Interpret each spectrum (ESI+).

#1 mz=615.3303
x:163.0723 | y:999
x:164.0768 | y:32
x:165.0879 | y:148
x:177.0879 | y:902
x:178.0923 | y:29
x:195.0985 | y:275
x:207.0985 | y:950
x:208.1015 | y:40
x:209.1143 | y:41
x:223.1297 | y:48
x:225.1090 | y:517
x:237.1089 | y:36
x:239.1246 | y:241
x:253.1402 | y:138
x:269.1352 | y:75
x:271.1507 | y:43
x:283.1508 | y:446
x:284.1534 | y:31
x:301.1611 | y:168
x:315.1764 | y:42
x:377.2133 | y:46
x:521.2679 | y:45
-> No formula scored well. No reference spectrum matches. Observed at 290 s.

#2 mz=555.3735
x:69.0699 | y:11
x:70.0074 | y:37
x:70.0651 | y:105 | id:C4H8N+
x:100.1119 | y:999 | id:C6H14N+
x:101.1153 | y:36
x:128.1068 | y:21
x:184.1329 | y:306 | id:C10H18NO2+
x:185.1366 | y:11
x:212.1277 | y:591 | id:C11H18NO3+
x:213.1311 | y:29
x:231.1699 | y:24
x:297.2169 | y:19
x:325.2125 | y:43 | id:C17H29N2O4+
x:452.3109 | y:455 | id:C24H42N3O5+
x:453.3154 | y:66
-> C28H51N4O7+; most likely C28H50N4O7 as [M+H]+. No structure assigned. Confidence 0.86. Observed at 289 s.

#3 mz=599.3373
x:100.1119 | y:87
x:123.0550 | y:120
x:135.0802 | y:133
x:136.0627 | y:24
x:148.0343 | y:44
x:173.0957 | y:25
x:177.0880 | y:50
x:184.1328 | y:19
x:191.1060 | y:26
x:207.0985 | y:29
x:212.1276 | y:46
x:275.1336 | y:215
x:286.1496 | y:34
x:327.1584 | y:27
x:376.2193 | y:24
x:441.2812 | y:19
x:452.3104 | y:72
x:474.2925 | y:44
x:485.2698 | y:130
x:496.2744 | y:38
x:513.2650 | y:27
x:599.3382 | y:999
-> Fragments with one fitting formula: 135.0802 C9H11O+, 123.0550 C6H7N2O+, 100.1119 C6H14N+. No formula scored well. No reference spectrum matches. Observed at 290 s.

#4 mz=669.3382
x:177.0879 | y:64
x:185.0540 | y:31
x:188.0539 | y:14
x:207.0985 | y:90
x:217.0804 | y:110 | id:C7H10N6NaO+
x:249.1065 | y:85 | id:C8H14N6NaO2+
x:261.1065 | y:129 | id:C9H14N6NaO2+
x:263.1222 | y:61 | id:C9H16N6NaO2+
x:283.1507 | y:33
x:293.1326 | y:999
x:294.1355 | y:68
x:337.1586 | y:493
x:338.1610 | y:42
x:369.1846 | y:182
x:413.2102 | y:21
x:575.2758 | y:96
x:576.2792 | y:13
x:607.3020 | y:544 | id:C22H40N12NaO7+
x:608.3046 | y:90
x:639.3276 | y:327 | id:C23H44N12NaO8+
x:640.3298 | y:53
x:669.3361 | y:57 | id:C24H46N12NaO9+ (precursor)
-> Best ion formula, uncertain: C24H46N12NaO9+. Confidence 0.68. Observed at 290 s.
Candidates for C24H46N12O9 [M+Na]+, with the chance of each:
COCN(COC)c1nc(NCOCNc2nc(N(COC)COC)nc(N(COC)COC)n2)nc(N(COC)COC)n1: 18%
none of these: 82%

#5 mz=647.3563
x:163.0723 | y:579 | id:C6H7N6+
x:165.0880 | y:87 | id:C6H9N6+
x:177.0880 | y:893 | id:C7H9N6+
x:178.0922 | y:53
x:195.0986 | y:157 | id:C7H11N6O+
x:207.0985 | y:999 | id:C8H11N6O+
x:208.1020 | y:88
x:209.1145 | y:43 | id:C8H13N6O+
x:223.1296 | y:52 | id:C9H15N6O+
x:225.1090 | y:268 | id:C8H13N6O2+
x:237.1090 | y:61 | id:C9H13N6O2+
x:239.1246 | y:204 | id:C9H15N6O2+
x:253.1402 | y:161 | id:C10H17N6O2+
x:269.1353 | y:76 | id:C10H17N6O3+
x:271.1505 | y:33
x:283.1508 | y:451 | id:C11H19N6O3+
x:284.1533 | y:50
x:301.1611 | y:154 | id:C11H21N6O4+
x:315.1769 | y:48 | id:C12H23N6O4+
x:377.2138 | y:58
x:521.2685 | y:86 | id:C19H37N8O9+
x:583.3052 | y:40
-> Best ion formula, uncertain: C24H47N12O9+. Confidence 0.54. Observed at 290 s.
Candidates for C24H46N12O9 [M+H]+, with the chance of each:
COCN(COC)c1nc(NCOCNc2nc(N(COC)COC)nc(N(COC)COC)n2)nc(N(COC)COC)n1: 33%
none of these: 67%

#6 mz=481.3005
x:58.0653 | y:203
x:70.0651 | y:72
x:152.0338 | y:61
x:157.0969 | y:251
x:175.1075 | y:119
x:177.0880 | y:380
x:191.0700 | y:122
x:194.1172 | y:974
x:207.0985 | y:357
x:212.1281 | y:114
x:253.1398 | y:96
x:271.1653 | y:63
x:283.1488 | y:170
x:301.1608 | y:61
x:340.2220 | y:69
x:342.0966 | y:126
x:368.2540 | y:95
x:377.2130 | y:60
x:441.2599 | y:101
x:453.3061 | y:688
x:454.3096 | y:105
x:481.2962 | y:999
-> Neutral losses: CO to 453.3061. Fragments with one fitting formula: 157.0969 C7H13N2O2+, 70.0651 C4H8N+, 58.0653 C3H8N+. No formula scored well. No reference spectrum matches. Observed at 289 s.

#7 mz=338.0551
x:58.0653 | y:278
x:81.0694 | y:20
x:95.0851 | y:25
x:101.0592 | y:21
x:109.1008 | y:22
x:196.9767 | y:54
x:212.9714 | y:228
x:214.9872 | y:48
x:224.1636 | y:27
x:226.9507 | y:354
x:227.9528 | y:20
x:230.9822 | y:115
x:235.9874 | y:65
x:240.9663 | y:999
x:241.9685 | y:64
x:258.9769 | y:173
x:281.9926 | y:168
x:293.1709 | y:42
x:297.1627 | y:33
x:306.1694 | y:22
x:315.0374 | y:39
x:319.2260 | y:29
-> Likely inorganic or metal-containing ion. A better scan would help confirm this. Confidence 0.78. Observed at 288 s.

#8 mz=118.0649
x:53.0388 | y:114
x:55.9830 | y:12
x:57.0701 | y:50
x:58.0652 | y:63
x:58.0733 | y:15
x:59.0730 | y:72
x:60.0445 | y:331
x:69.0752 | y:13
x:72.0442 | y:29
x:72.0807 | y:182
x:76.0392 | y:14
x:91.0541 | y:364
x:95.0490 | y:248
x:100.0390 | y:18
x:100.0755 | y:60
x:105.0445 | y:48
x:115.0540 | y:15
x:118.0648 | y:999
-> Best ion formula, uncertain: C8H8N+. Observed at 288 s.

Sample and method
MS platform: Q Exactive
Extract: ethyl acetate
Time: 3 weeks
Method: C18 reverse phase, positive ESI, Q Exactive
Material: fungal culture extract
Run type: medium control
Project: Chemical and Genetic Fungal Diversity
